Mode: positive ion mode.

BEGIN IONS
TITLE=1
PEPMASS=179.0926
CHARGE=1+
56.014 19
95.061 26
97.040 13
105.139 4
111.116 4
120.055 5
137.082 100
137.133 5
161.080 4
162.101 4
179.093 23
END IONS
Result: Assigned ions: 137.082 C6H9N4+, 120.055 C6H6N3+, 97.040 C4H5N2O+, 95.061 C5H7N2+, 56.014 C2H2NO+. Likely formula C8H10N4O ([M+H]+, ion C8H11N4O+). It comes off at 658 s.

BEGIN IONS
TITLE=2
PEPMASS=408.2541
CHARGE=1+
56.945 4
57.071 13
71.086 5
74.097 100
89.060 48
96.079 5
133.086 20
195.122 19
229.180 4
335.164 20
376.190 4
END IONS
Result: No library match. No formula scored well. It comes off at 655 s.

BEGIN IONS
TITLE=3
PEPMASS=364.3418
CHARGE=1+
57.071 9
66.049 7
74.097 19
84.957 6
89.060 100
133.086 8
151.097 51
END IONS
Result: Likely formula C20H42O4 ([M+NH4]+, ion C20H46NO4+). Class: Organooxygen compounds. It comes off at 654 s.
Structure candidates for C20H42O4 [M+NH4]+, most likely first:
- 2-[2-(2-tetradecoxyethoxy)ethoxy]ethanol, CCCCCCCCCCCCCCOCCOCCOCCO: 51%
- 2-[2-(2-tetradecan-2-yloxyethoxy)ethoxy]ethanol, CCCCCCCCCCCCC(C)OCCOCCOCCO: 5%
- other: 44%

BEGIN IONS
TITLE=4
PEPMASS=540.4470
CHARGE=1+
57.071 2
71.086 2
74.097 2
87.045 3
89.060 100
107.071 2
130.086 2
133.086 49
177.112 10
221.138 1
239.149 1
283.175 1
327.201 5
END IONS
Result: [M+NH4]+ of C28H58O8; a weak lead is CCCCCCCCCCCCCCOCCOCCOCCOCCOCCOCCOCCO or something close to it. Class: Organooxygen compounds. It comes off at 651 s.
Structure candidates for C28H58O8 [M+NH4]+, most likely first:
- CCCCCCCCCCCCCCOCCOCCOCCOCCOCCOCCOCCO: 60%
- other: 40%

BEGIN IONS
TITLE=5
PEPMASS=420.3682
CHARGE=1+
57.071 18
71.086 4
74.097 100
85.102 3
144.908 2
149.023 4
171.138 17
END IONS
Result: Fragments: 171.138 C10H19O2+, 71.086 C5H11+, 57.071 C4H9+. Ion formula probably C23H50NO5+. It comes off at 650 s.

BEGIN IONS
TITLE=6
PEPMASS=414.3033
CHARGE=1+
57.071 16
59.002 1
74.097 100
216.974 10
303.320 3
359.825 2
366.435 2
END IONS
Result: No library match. Formula candidates: C23H44NO3S+ (44% of fragment height). It comes off at 654 s.

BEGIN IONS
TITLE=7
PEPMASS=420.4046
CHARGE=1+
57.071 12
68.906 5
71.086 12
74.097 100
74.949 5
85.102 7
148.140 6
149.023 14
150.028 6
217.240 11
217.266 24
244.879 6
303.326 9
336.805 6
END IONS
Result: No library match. No formula scored well. It comes off at 665 s.

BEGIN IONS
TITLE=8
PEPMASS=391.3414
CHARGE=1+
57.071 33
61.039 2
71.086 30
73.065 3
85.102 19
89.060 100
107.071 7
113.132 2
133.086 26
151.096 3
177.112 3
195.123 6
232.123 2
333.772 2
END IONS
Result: Fragment formulas: 107.071 C4H11O3+, 85.102 C6H13+, 71.086 C5H11+, 57.071 C4H9+. [M+H]+ of C22H46O5; a weak lead is 2-[2-[2-(2-tetradecoxyethoxy)ethoxy]ethoxy]ethanol, CCCCCCCCCCCCCCOCCOCCOCCOCCO or something close to it. Class: Organooxygen compounds. It comes off at 657 s.
Structure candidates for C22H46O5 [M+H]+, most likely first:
- 2-[2-[2-(2-tetradecoxyethoxy)ethoxy]ethoxy]ethanol, CCCCCCCCCCCCCCOCCOCCOCCOCCO: 65%
- other: 35%

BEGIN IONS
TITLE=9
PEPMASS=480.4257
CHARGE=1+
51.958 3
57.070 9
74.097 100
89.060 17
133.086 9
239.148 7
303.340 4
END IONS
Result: Ion formula probably C26H58NO6+. Class: Organooxygen compounds. It comes off at 653 s.

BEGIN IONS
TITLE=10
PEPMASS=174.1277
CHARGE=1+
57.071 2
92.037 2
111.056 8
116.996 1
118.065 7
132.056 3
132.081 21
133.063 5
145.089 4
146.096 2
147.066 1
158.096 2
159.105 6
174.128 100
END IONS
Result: Main product ions: 146.096 C10H12N+, 132.081 C9H10N+, 118.065 C8H8N+. Likely 2,2,4-Trimethyl-1,2-dihydroquinoline, CC1=CC(C)(C)Nc2ccccc21 (C12H15N, [M+H]+). Class: Quinolines and derivatives. It comes off at 660 s.
Structure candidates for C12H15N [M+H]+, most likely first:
- 2,2,4-Trimethyl-1,2-dihydroquinoline, CC1=CC(C)(C)Nc2ccccc21: 84%
- other: 16%

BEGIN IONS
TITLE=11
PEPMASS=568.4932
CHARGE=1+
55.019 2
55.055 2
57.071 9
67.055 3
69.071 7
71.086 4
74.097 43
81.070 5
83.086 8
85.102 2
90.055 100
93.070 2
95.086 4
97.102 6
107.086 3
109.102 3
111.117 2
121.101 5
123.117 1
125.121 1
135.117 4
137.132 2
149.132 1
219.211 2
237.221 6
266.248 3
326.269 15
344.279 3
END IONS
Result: [M+H]+ of C34H65NO5; a weak lead is CC(C)CCCCCCCCCCCC(=O)OC(CCCCCCCCCCCC(C)C)CC(=O)NCC(=O)O or something close to it. Class: Carboxylic acids and derivatives. It comes off at 667 s.

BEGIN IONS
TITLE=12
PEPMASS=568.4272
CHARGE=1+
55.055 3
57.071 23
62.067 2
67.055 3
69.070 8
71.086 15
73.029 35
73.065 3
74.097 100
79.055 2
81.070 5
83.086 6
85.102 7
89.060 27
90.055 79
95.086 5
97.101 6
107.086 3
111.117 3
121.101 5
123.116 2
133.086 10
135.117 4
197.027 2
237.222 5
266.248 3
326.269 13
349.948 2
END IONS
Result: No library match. No formula scored well. It comes off at 664 s.

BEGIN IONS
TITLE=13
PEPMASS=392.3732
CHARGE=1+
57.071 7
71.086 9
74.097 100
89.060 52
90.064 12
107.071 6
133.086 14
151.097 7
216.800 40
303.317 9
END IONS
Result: Main product ions: 151.097 C6H15O4+, 107.071 C4H11O3+, 71.086 C5H11+, 57.071 C4H9+. Ion formula probably C22H50NO4+. Class: Organooxygen compounds. It comes off at 654 s.

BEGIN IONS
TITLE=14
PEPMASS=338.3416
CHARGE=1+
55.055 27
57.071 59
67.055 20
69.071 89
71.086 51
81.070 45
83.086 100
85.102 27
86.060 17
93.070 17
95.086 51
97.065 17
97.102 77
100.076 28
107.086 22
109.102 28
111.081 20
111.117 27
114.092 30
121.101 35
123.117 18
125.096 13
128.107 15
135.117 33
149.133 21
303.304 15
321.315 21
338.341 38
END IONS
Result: Assigned ions: 97.102 C7H13+, 83.086 C6H11+, 69.071 C5H9+. Likely formula C22H43NO ([M+H]+, ion C22H44NO+). Class: Fatty Acyls. It comes off at 665 s.

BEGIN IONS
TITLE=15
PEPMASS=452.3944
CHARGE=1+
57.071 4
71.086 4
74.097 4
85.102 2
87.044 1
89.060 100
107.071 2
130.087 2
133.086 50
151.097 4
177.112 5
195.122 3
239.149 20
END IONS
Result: Peaks explained: 239.149 C10H23O6+, 57.071 C4H9+. [M+NH4]+ of C24H50O6; probably CCCCCCCCCCCCCCOCCOCCOCCOCCOCCO or a near isomer. Class: Organooxygen compounds. It comes off at 651 s.
Structure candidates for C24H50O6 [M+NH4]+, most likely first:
- CCCCCCCCCCCCCCOCCOCCOCCOCCOCCO: 74%
- other: 26%

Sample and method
Instrument: Q Exactive HF
Run type: blank
Study: Non-targeted Metabolomics from Kelp Forest Dissolved Organic Matter
Accession: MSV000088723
